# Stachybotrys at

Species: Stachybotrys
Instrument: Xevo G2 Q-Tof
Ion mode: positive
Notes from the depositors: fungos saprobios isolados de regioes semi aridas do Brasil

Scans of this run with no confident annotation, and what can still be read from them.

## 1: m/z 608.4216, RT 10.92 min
69.0697; 9 [C5H9+] / 157.1008; 12 [C12H13+] / 159.1150; 7 / 223.0638; 6 / 225.0417; 6 / 269.1528; 13 [C18H21O2+] / 283.1681; 6 [C19H23O2+] / 297.1841; 7 [C20H25O2+] / 298.1926; 23 [C20H26O2+•] / 299.1959; 10 / 310.1797; 19 [C20H24NO2+] / 311.1823; 7 / 355.0671; 9 / 371.0995; 9 / 377.3188; 100 / 378.3221; 35 / 412.3271; 6 / 429.3360; 12 [C28H45O3+ loss of C6H13NO5]
What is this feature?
Best ion formula, uncertain: C34H58NO8+. Estimated probability 0.58.

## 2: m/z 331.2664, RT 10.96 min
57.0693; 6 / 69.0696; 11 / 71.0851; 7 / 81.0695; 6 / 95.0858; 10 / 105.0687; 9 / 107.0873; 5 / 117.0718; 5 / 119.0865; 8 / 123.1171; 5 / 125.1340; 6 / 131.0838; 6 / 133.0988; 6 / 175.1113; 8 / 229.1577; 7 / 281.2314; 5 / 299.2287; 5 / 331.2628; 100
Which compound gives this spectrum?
Ion formula C22H35O2+; adduct and structure open.

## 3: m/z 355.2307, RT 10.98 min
55.0539; 12 [C4H7+] / 81.0693; 17 [C6H9+] / 95.0854; 14 [C7H11+] / 109.0996; 11 / 149.0942; 8 / 161.0608; 9 / 163.0381; 18 [C9H7O3+ loss of C14H24] / 165.0547; 100 [C9H9O3+ loss of C14H22] / 166.0585; 12 / 177.0914; 13 [C11H13O2+ loss of C12H18O] / 189.0545; 12 [C11H9O3+ loss of C12H22] / 203.0696; 16 [C12H11O3+ loss of C11H20] / 205.0848; 29 [C12H13O3+ loss of C11H18] / 206.0950; 9 / 213.1876; 9 / 231.1007; 20 [C14H15O3+ loss of C9H16] / 245.1175; 10 [C15H17O3+ loss of C8H14] / 273.1506; 9
Annotation?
[M+H]+ of C23H30O3; probably CC(C)=CCCC(C)=CCCC1(C)C=Cc2c(O)cc(C)c(C=O)c2O1 or a near isomer. Estimated probability 0.70.

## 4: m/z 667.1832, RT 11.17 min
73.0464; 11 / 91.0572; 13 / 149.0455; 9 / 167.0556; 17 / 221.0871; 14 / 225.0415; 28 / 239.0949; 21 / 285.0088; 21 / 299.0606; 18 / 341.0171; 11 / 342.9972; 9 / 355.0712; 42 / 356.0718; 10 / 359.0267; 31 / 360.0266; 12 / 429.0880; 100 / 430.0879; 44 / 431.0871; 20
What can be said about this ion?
Reads as siloxane background ion. Estimated probability 0.95.

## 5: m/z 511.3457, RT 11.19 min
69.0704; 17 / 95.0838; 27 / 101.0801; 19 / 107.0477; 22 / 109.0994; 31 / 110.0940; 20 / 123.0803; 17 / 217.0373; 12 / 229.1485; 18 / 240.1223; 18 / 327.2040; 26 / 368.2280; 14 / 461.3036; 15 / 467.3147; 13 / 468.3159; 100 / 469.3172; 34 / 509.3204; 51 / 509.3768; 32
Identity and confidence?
Best ion formula, uncertain: C30H48NaO5+. This scan alone may not settle the call.

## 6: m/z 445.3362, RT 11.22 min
69.0696; 91 [C5H9+] / 83.0856; 17 [C6H11+] / 107.0854; 20 [C8H11+] / 121.1015; 18 [C9H13+] / 125.1318; 65 [C9H17+] / 133.1005; 51 [C10H13+] / 145.1008; 43 [C11H13+] / 147.1152; 20 / 149.1324; 21 [C11H17+] / 193.1217; 27 [C12H17O2+] / 283.1695; 17 / 285.1845; 24 [C19H25O2+ loss of C9H20O2] / 303.1949; 28 [C19H27O3+ loss of C9H18O] / 383.3277; 20 [C27H43O+ loss of CH2O3] / 385.3107; 18 [C26H41O2+ loss of C2H4O2] / 409.3102; 46 [C28H41O2+ loss of 2 H2O] / 427.3202; 100 [C28H43O3+ loss of H2O] / 428.3224; 18
Which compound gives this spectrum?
Likely formula C28H44O4 ([M+H]+, ion C28H45O4+). Estimated probability 0.87.
Chance of each structure for C28H44O4 [M+H]+: 3beta,5alpha,9alpha-trihydroxyergosta-7,22-dien-6-one, CC(C)C(C)C=CC(C)C1CCC2C3=CC(=O)C4(O)CC(O)CCC4(C)C3(O)CCC21C 33%; CC(C)C(C)C=CC(C)C1CCC2C3(CCC12C)CC(=O)C1(O)CC(O)CCC1(C)C3=O 8%; CC(C)C(C)C=CC(C)C1CCC2C1(C)CCC1C23OOC2(C=C3O)CC(O)CCC12C 7%; 5,9-Epidioxy-3-hydroxyergost-7-en-6-one, CC(C)C(C)CCC(C)C1CCC2C3=CC(=O)C45CC(O)CCC4(C)C3(CCC21C)OO5 3%; other 49%

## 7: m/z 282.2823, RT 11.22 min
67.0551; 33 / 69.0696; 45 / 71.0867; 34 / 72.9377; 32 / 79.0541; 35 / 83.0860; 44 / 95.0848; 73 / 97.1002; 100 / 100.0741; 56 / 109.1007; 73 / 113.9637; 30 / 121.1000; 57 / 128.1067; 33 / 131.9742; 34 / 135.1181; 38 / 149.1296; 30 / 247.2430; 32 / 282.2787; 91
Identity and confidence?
Tentatively the lipid FA 18:1 amide (C18H35NO, [M+H]+).

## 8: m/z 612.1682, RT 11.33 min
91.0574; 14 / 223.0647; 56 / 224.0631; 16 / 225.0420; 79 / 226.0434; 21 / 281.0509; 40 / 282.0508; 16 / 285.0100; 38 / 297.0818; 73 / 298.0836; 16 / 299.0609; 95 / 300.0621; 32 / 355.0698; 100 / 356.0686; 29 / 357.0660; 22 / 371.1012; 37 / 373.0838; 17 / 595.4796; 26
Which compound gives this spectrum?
Unassigned.

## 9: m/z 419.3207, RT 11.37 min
57.0700; 14 [C4H9+] / 69.0712; 4 / 71.0849; 33 [C5H11+] / 85.1012; 19 [C6H13+] / 121.0280; 6 [C7H5O2+] / 127.1501; 9 / 128.1506; 5 / 149.0228; 100 [C8H5O3+] / 150.0261; 15 / 151.0317; 5 / 159.1149; 5 / 167.0312; 5 / 339.1993; 7 / 357.2090; 21 / 375.2184; 12 / 376.2297; 8 / 398.2325; 7 / 419.3185; 5 [C26H43O4+ precursor]
What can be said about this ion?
Likely formula C26H42O4 ([M+H]+, ion C26H43O4+). Likely class: Benzene and substituted derivatives. Estimated probability 0.90.
Chance of each structure for C26H42O4 [M+H]+: Diisononyl phthalate, CC(C)CCCCCCOC(=O)c1ccccc1C(=O)OCCCCCCC(C)C 7%; Octyl decyl phthalate, CCCCCCCCCCOC(=O)c1ccccc1C(=O)OCCCCCCCC 5%; 2-octadecoxycarbonylbenzoic acid, CCCCCCCCCCCCCCCCCCOC(=O)c1ccccc1C(=O)O 4%; other 84%

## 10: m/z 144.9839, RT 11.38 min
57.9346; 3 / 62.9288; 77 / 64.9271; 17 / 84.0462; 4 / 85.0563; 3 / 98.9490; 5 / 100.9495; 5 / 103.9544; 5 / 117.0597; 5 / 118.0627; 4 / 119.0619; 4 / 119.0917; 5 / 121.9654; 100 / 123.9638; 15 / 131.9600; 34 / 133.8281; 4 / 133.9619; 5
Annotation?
Reads as inorganic or metal-containing ion. Estimated probability 0.80.

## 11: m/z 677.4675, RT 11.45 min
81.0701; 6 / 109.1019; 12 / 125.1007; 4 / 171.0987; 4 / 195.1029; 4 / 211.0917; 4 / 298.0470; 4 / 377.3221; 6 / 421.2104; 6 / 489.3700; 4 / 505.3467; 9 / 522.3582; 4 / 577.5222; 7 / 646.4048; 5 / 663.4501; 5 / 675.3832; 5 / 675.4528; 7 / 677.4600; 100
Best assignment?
Ion formula C37H66NaO9+; adduct and structure open. This scan alone may not settle the call.

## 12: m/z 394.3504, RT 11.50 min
106.0645; 3 / 123.1151; 1 / 134.0961; 77 [C9H12N+] / 135.0993; 7 / 251.1667; 1 / 281.2097; 1 / 322.2515; 8 [C23H32N+ loss of C5H12] / 323.2595; 3 / 375.3041; 2 / 376.3059; 1 / 394.3458; 100 [C28H44N+ precursor]
Identity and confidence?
[M+H]+ of C28H43N; best candidate, uncertain: DODPA, CC(C)(C)CC(C)(C)c1ccc(Nc2ccc(C(C)(C)CC(C)(C)C)cc2)cc1. Likely class: Benzene and substituted derivatives. Estimated probability 0.70.
Chance of each structure for C28H43N [M+H]+: DODPA, CC(C)(C)CC(C)(C)c1ccc(Nc2ccc(C(C)(C)CC(C)(C)C)cc2)cc1 70%; CCCCCC(C)(C)c1ccc(Nc2ccc(C(C)(C)CCCCC)cc2)cc1 12%; CCC(C)(C)C(C)(C)c1ccc(Nc2ccc(C(C)(C)C(C)(C)CC)cc2)cc1 4%; other 14%

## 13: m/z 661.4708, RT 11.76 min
71.0855; 2 [C5H11+] / 97.1029; 3 / 109.1011; 3 [C8H13+] / 129.9885; 3 [C4H2O5+•] / 310.1402; 2 / 366.2079; 2 / 383.2370; 3 [C19H36NaO6+] / 405.2241; 8 [C21H34NaO6+] / 406.2232; 5 / 489.3555; 5 / 490.3602; 4 / 497.3249; 2 / 553.4064; 7 / 554.4126; 3 / 579.4243; 3 / 659.4044; 3 / 659.4240; 2 / 661.4635; 100 [C37H66NaO8+ precursor]
Annotation?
Best ion formula, uncertain: C37H66NaO8+. This scan alone may not settle the call. Estimated probability 0.75.

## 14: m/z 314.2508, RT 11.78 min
81.0682; 3 / 96.0438; 4 [C5H6NO+] / 109.0994; 3 / 117.0677; 3 / 122.0605; 2 [C7H8NO+ loss of C14H24] / 133.0549; 4 / 145.1016; 3 [C11H13+ loss of C10H19NO] / 147.0674; 3 [C9H9NO+•] / 148.0763; 2 [C9H10NO+ loss of C12H22] / 158.0975; 3 / 160.0759; 9 [C10H10NO+ loss of C11H22] / 160.1130; 2 / 162.0901; 4 [C10H12NO+ loss of C11H20] / 174.0910; 11 [C11H12NO+ loss of C10H20] / 188.1063; 4 [C12H14NO+ loss of C9H18] / 189.1145; 4 [C12H15NO+•] / 312.3269; 4 / 314.2472; 100 [C21H32NO+ precursor]
What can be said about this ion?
Best ion formula, uncertain: C21H32NO+. Estimated probability 0.60.

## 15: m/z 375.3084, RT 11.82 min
69.0691; 41 [C5H9+] / 83.0843; 26 [C6H11+] / 95.0862; 22 [C7H11+] / 146.0609; 31 / 157.0998; 81 [C12H13+] / 179.0843; 34 [C14H11+ loss of C14H28] / 193.0999; 29 [C15H13+ loss of C13H26] / 195.1141; 60 / 206.1077; 19 [C16H14+•] / 207.1169; 22 [C16H15+ loss of C12H24] / 209.1314; 35 [C16H17+ loss of C12H22] / 219.1180; 38 / 223.1465; 38 [C17H19+ loss of C11H20] / 235.1473; 100 [C18H19+ loss of C10H20] / 249.1631; 64 [C19H21+ loss of C9H18] / 250.1711; 44 [C19H22+•] / 251.1809; 48 / 336.2353; 20
Best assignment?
Best ion formula, uncertain: C28H39+. This scan alone may not settle the call. Estimated probability 0.76.

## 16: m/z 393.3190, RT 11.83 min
69.0701; 26 [C5H9+] / 83.0858; 7 [C6H11+] / 134.0964; 23 / 157.1012; 16 [C12H13+] / 181.1001; 7 [C14H13+] / 195.1158; 9 [C15H15+ loss of C13H26O] / 207.1163; 8 [C16H15+ loss of C12H26O] / 208.1240; 8 / 209.1314; 8 [C16H17+ loss of C12H24O] / 221.1325; 7 [C17H17+ loss of C11H24O] / 223.1469; 10 [C17H19+ loss of C11H22O] / 235.1469; 12 [C18H19+ loss of C10H22O] / 249.1631; 25 [C19H21+ loss of C9H20O] / 250.1692; 13 / 251.1791; 19 [C19H23+ loss of C9H18O] / 267.1729; 9 [C19H23O+ loss of C9H18] / 375.3036; 100 [C28H39+ loss of H2O] / 376.3076; 29
Best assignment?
Likely formula C28H40O ([M+H]+, ion C28H41O+). Estimated probability 0.77.

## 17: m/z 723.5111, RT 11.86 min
209.1142; 17 [C10H18NaO3+] / 211.0950; 26 / 287.0672; 13 / 435.2381; 40 / 481.3835; 21 [C27H54NaO5+] / 482.3865; 13 / 505.3493; 16 [C28H50NaO6+] / 506.3519; 20 / 512.2749; 13 / 535.3937; 20 [C30H56NaO6+ loss of C9H16O4] / 663.4479; 14 / 664.4489; 15 [C36H65NaO9+•] / 685.4346; 43 / 691.4710; 100 [C38H68NaO9+ loss of CH4O] / 692.4832; 25 [C38H69NaO9+•] / 720.5067; 18 / 721.4945; 22 / 721.5500; 26
What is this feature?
Best ion formula, uncertain: C39H72NaO10+. This scan alone may not settle the call. Estimated probability 0.67.

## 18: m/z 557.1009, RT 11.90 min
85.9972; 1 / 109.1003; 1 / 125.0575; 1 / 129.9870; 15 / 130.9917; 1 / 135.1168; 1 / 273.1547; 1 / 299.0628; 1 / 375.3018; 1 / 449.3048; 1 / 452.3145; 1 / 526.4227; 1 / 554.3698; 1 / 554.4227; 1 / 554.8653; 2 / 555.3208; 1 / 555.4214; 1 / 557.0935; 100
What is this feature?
Small ions: 135.1168 C10H15+, 109.1003 C8H13+.

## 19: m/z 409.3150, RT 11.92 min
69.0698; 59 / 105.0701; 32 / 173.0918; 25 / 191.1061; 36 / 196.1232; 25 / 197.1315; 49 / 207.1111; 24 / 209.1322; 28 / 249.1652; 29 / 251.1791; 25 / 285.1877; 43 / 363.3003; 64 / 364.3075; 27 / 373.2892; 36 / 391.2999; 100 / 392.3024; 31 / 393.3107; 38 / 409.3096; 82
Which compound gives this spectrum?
Neutral losses: H2O to 391.2999, 2 H2O to 373.2892. Small ions: 105.0701 C8H9+, 69.0698 C5H9+.

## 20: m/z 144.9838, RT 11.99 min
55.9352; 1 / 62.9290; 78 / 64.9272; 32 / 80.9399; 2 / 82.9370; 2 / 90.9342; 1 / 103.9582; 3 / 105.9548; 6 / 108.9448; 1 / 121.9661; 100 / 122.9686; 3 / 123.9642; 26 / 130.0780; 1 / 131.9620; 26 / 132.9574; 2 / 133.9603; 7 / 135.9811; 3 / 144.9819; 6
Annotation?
Reads as inorganic or metal-containing ion. Estimated probability 0.80.

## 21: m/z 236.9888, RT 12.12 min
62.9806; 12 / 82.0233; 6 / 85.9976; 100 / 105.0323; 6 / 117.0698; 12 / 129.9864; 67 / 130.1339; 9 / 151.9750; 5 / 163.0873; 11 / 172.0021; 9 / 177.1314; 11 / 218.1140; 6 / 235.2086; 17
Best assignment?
Reads as inorganic or metal-containing ion. This scan alone may not settle the call. Estimated probability 0.74.

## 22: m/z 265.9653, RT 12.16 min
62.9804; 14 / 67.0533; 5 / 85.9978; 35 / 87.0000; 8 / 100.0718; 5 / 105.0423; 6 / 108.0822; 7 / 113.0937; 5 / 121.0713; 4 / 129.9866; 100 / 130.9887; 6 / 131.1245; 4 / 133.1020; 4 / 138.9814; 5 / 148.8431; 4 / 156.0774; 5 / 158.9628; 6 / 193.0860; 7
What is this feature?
Reads as inorganic or metal-containing ion. Estimated probability 0.80.

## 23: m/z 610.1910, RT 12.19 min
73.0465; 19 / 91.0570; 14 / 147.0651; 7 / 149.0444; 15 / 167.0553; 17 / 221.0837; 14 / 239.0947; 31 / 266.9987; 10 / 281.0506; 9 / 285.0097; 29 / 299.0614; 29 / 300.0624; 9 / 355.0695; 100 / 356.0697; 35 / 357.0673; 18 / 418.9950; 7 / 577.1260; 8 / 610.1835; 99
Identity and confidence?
Reads as siloxane background ion. Estimated probability 0.95.

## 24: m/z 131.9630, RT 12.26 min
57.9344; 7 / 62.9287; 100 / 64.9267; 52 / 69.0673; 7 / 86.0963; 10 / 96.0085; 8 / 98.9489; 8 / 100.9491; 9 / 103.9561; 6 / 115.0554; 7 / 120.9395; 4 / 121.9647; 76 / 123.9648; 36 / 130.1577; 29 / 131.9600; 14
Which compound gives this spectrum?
Reads as inorganic or metal-containing ion. Estimated probability 0.80.

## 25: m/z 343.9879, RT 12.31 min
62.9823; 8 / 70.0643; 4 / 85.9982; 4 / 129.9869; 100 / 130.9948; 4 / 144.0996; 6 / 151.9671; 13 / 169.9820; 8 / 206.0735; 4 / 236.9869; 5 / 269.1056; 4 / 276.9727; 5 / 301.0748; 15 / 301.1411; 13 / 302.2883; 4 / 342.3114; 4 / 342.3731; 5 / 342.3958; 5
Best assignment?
Reads as inorganic or metal-containing ion. Estimated probability 0.80.
